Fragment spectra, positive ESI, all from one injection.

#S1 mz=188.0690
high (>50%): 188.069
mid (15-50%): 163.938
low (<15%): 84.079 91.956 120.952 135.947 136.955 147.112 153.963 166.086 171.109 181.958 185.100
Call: Tentative composition C9H11NNaO2+. Another ion of the same compound would help confirm this. Retention 0.7 min.

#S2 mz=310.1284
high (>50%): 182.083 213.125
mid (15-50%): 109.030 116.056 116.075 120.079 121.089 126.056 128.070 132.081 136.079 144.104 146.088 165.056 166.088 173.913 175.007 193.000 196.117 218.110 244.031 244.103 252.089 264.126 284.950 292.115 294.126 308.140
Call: Tentative composition C15H20NO6+. Another ion of the same compound would help confirm this. Retention 0.7 min.

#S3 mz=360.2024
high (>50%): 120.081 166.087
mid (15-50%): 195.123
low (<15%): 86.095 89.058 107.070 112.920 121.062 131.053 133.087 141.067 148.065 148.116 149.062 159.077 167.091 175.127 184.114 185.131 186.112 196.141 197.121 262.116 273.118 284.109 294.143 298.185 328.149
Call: Small ions: 120.081 C8H10N+. Tentative formulas, best first: C17H30NO7+ 0.46. Retention 0.7 min.

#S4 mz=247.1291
high (>50%): 132.102 [C6H14NO2+ (loss of C4H5NO3)] 201.124 [C9H17N2O3+ (loss of CH2O2)] 247.128 [precursor]
mid (15-50%): 86.096 [C5H12N+ (loss of C5H7NO5)] 88.039 [C3H6NO2+ (loss of C7H13NO3)] 141.103 [C7H13N2O+ (loss of C3H6O4)] 166.085 187.111 212.090 229.119 [C10H17N2O4+ (loss of H2O)]
low (<15%): 87.054 113.094 113.108 [C6H13N2+ (loss of C4H6O5)] 116.068 137.064 142.102 143.116 156.101 [C8H14NO2+ (loss of C2H5NO3)] 169.097 [C8H13N2O2+ (loss of C2H6O3)] 171.111 183.116 184.115 188.116 200.137 202.131 213.095 230.103 [C10H16NO5+ (loss of NH3)] 243.111
Call: [M+H]+ of C10H18N2O5; a weak lead is aspartylleucine, CC(C)CC(NC(=O)C(N)CC(=O)O)C(=O)O or something close to it. Class: Carboxylic acids and derivatives. (p = 0.60). Retention 0.8 min.
Possible structures for C10H18N2O5 [M+H]+ (probability): 60% aspartylleucine, CC(C)CC(NC(=O)C(N)CC(=O)O)C(=O)O; 11% Asp-Ile, CCC(C)C(NC(=O)C(N)CC(=O)O)C(=O)O; 29% other

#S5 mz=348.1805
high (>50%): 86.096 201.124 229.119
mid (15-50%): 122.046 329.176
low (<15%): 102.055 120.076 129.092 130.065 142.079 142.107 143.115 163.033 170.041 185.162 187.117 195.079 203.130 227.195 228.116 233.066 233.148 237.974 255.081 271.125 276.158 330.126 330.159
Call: Tentative composition C19H26NO5+. Some main peaks are unassigned, so the spectrum may be mixed. Retention 1.0 min.

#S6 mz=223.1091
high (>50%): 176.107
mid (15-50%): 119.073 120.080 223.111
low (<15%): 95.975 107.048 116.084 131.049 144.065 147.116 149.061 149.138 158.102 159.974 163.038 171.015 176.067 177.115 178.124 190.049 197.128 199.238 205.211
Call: Small ions: 144.065 C6H10NO3+, 120.080 C8H10N+. Retention 1.0 min.

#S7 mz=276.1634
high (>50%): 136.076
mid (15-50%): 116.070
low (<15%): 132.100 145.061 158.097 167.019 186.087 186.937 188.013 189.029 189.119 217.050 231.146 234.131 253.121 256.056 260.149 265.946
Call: Small ions: 116.070 C5H10NO2+. Tentative formulas, best first: C13H26NO3S+ 0.18. Retention 1.2 min.

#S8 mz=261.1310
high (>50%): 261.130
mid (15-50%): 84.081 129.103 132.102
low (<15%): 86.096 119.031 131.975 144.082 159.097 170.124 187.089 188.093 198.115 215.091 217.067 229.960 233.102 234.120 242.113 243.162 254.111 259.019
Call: Precursor loses HCN to 234.120. Small ions: 86.096 C5H12N+, 84.081 C5H10N+. Retention 1.4 min.

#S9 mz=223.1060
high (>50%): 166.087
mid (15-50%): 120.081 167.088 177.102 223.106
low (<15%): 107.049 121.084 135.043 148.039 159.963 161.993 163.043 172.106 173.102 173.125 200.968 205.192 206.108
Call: Precursor loses CH2O2 to 177.102. Small ions: 120.081 C8H10N+, 107.049 C7H7O+. Retention 1.5 min.

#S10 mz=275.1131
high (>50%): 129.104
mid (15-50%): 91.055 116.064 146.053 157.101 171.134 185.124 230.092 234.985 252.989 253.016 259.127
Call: Precursor loses CH3NO to 230.092. Retention 1.5 min.

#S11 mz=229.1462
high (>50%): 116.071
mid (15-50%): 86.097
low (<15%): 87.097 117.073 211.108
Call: Small ions: 86.097 C5H12N+. Retention 1.8 min.

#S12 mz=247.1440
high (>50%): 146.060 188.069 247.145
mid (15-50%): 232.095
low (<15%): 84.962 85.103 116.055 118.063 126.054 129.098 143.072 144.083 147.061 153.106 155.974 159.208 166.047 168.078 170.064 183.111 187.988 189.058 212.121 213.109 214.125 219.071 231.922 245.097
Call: Composition C14H19N2O2+; not identified further. Some main peaks are unassigned, so the spectrum may be mixed. Retention 1.8 min.

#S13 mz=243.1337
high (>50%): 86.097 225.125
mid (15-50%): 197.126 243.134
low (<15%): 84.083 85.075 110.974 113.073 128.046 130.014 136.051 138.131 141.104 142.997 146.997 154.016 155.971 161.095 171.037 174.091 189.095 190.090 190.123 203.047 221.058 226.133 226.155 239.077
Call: Likely formula C11H18N2O4 ([M+H]+, ion C11H19N2O4+). Retention 2.2 min.

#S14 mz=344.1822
high (>50%): 116.072 [C5H10NO2+] 200.139 [C9H18N3O2+ (loss of C6H8O4)] 228.136
mid (15-50%): 86.098 141.099 201.122 229.112
low (<15%): 86.063 106.052 114.066 [C4H8N3O+] 116.037 [C7H4N2+•] 126.058 149.086 170.099 180.071 183.113 [C9H15N2O2+ (loss of C6H11NO4)] 186.132 189.126 208.123 214.103 [C5H16N3O6+ (loss of C10H10)] 223.115 228.083 246.162 253.129 265.103 286.178 320.920 326.173
Call: Likely formula C15H25N3O6 ([M+H]+, ion C15H26N3O6+). This scan alone may not settle the call. (p = 0.71). Retention 2.2 min.
Possible structures for C15H25N3O6 [M+H]+ (probability): 11% Leu-Asp-Pro, CC(C)CC(N)C(=O)NC(CC(=O)O)C(=O)N1CCCC1C(=O)O; 10% Ile-Asp-Pro, CCC(C)C(N)C(=O)NC(CC(=O)O)C(=O)N1CCCC1C(=O)O; 6% Asp-Ile-Pro, CCC(C)C(NC(=O)C(N)CC(=O)O)C(=O)N1CCCC1C(=O)O; 3% Asp-Leu-Pro, CC(C)CC(NC(=O)C(N)CC(=O)O)C(=O)N1CCCC1C(=O)O; 70% other

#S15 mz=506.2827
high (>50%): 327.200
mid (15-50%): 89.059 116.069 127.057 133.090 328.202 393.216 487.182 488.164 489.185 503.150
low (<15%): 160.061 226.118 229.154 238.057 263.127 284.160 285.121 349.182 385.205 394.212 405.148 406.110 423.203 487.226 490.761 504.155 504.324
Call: Tentative composition C20H44NO13+. This scan alone may not settle the call. Retention 2.2 min.

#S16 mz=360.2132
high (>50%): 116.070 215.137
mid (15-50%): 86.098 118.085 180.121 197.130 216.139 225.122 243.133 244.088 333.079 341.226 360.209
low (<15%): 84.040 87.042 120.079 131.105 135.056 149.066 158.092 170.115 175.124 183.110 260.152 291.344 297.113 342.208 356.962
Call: Composition C16H30N3O6+; not identified further. This scan alone may not settle the call. Retention 2.2 min.

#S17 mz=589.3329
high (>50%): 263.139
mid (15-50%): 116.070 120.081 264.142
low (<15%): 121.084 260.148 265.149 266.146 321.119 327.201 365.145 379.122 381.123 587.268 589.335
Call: Small ions: 120.081 C8H10N+, 116.070 C5H10NO2+. Retention 2.3 min.

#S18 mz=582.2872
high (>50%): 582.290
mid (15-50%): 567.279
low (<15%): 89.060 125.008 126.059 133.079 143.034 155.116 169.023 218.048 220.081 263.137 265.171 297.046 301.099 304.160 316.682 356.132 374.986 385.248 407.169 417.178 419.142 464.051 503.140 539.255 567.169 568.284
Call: Small ions: 89.060 C4H9O2+. Retention 2.4 min.

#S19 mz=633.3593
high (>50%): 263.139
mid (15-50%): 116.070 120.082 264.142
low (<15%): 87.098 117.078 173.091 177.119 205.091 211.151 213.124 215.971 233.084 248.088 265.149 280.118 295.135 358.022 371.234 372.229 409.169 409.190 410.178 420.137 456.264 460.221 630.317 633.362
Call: Small ions: 120.082 C8H10N+, 116.070 C5H10NO2+. Retention 2.5 min.

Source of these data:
Organism or sample type: Homo sapiens
Acquired on: maXis impact HD
Method: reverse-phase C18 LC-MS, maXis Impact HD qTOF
Extract: 90% ethanol-water
Material: stool (fecal swab)
Title: American Gut Phase 1 - Metabolomics
Accession: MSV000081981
